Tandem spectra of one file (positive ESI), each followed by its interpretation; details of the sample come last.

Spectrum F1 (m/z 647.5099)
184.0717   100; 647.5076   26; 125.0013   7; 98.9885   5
Ion formula C35H72N2O6P+; adduct and structure open. Observed at 10.1 min.

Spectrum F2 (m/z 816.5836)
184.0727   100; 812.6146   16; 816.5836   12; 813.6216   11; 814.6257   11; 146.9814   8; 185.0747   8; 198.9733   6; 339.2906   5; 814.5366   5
Tentative composition C46H84NNaO7P+. Another ion of the same compound would help confirm this. Observed at 13.3 min.

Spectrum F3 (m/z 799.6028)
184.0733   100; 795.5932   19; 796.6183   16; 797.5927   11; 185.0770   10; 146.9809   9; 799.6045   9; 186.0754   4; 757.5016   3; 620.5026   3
Tentative composition C45H85NO8P+. Observed at 10.4 min.

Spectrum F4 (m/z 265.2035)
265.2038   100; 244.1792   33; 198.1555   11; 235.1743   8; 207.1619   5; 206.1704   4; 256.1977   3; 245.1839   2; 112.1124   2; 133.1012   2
No formula scored well. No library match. Observed at 3.7 min.

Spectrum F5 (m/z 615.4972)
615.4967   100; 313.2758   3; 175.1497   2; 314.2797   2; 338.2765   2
Tentative composition C37H68NaO5+. A better scan would help confirm this. Observed at 13.3 min.

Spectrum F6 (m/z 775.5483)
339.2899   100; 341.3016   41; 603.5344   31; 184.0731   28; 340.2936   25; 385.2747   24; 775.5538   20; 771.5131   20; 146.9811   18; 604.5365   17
Main product ions: 603.5344 C39H71O4+, 385.2747 C25H37O3+, 339.2899 C21H39O3+. Likely formula C42H79O10P ([M+H]+, ion C42H80O10P+). Likely class: Glycerophospholipids. Observed at 13.3 min.

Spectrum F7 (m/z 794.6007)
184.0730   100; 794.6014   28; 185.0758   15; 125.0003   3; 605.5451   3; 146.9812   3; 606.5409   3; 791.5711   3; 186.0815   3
Tentative composition C46H85NO7P+. Likely class: Glycerophospholipids. Observed at 8.7 min.

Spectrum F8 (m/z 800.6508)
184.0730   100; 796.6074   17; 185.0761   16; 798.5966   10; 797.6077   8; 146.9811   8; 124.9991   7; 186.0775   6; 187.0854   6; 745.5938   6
Tentatively the lipid PC O-38:2 (C46H90NO7P, [M+H]+). The call may need more than this one scan. Observed at 10.6 min.

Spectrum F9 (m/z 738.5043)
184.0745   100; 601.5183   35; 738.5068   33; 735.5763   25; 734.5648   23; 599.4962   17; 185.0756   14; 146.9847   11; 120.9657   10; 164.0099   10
Tentative composition C39H74NNaO8P+. Likely class: Glycerophospholipids. Another ion of the same compound would help confirm this. Observed at 14.0 min.

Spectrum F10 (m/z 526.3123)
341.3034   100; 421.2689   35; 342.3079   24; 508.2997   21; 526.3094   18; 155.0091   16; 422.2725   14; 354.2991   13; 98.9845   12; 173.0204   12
Neutral losses: H2O to 508.2997. Peaks explained: 508.2997 C24H47NO8P+, 421.2689 C21H42O6P+, 354.2991 C21H40NO3+, 341.3034 C21H41O3+. Likely the lipid LPS 18:0 (C24H48NO9P, [M+H]+). Observed at 8.2 min.

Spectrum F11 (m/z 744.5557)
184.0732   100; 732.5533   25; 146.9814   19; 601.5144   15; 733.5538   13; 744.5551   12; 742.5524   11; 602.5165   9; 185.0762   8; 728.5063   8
Main product ions: 602.5165 C38H68NO4+, 601.5144 C39H69O4+. Likely formula C41H78NO8P ([M+H]+, ion C41H79NO8P+). Likely class: Glycerophospholipids. Observed at 15.9 min.

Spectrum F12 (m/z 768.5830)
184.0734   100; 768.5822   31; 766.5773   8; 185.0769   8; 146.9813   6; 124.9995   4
Tentative composition C44H81NO7P+. What was isolated is the M+2 isotope of that ion. Observed at 9.8 min.

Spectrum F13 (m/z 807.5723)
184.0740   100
Likely the lipid PC 38:6 (C46H80NO8P, [M+H]+). What was isolated is the M+1 isotope of that ion. Observed at 10.8 min.

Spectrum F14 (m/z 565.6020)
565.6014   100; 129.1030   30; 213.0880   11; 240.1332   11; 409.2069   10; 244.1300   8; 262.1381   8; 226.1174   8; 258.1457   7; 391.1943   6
No formula scored well. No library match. Observed at 3.7 min.

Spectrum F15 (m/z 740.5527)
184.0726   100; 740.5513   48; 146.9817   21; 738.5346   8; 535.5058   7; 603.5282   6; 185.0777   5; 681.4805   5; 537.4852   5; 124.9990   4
Tentatively the lipid PC O-34:4 (C42H78NO7P, [M+H]+). A better scan would help confirm this. Observed at 10.3 min.

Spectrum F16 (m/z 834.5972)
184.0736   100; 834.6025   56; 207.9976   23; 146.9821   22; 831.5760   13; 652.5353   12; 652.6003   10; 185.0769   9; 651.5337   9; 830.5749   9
Likely formula C48H84NO8P ([M+H]+, ion C48H85NO8P+). Likely class: Glycerophospholipids. Observed at 16.4 min.

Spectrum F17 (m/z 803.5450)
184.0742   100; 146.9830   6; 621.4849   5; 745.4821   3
Tentative composition C46H77NO8P+. What was isolated is the M+1 isotope of that ion. Observed at 13.9 min.

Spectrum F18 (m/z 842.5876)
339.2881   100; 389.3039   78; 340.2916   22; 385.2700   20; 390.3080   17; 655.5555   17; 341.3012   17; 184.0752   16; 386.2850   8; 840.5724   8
Assigned ions: 389.3039 C25H41O3+, 386.2850 C28H36N+, 385.2700 C18H42O6P+, 339.2881 C21H39O3+. Tentative composition C46H85NO10P+. Observed at 12.1 min.

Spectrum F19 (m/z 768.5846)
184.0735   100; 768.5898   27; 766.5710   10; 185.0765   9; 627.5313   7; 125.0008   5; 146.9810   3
Ion formula C44H83NO7P+; adduct and structure open. Likely class: Glycerophospholipids. Observed at 17.1 min.

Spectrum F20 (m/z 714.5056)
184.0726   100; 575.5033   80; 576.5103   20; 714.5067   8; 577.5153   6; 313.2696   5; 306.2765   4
Tentative composition C37H74NNaO8P+. Likely class: Glycerophospholipids. Another ion of the same compound would help confirm this. Observed at 14.1 min.

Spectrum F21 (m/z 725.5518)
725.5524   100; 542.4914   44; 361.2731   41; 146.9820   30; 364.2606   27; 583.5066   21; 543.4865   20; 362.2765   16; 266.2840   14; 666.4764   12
Neutral losses: C3H9N to 666.4764. No formula scored well. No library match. Observed at 14.3 min.

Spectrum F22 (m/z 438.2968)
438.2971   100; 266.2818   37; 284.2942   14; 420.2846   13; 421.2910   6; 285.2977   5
Neutral losses: H2O to 420.2846. Ion formula C21H45NO6P+; adduct and structure open. A better scan would help confirm this. Observed at 7.8 min.

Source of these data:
Organism: Homo sapiens
Acquired on: maXis
Preparation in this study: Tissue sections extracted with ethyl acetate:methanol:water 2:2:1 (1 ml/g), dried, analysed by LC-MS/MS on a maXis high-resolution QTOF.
Material: lung tissue
Extract: ethyl acetate:methanol:water 2:2:1
Clinical group: cystic fibrosis
Study: Cystic Fibrosis Human lung tissue
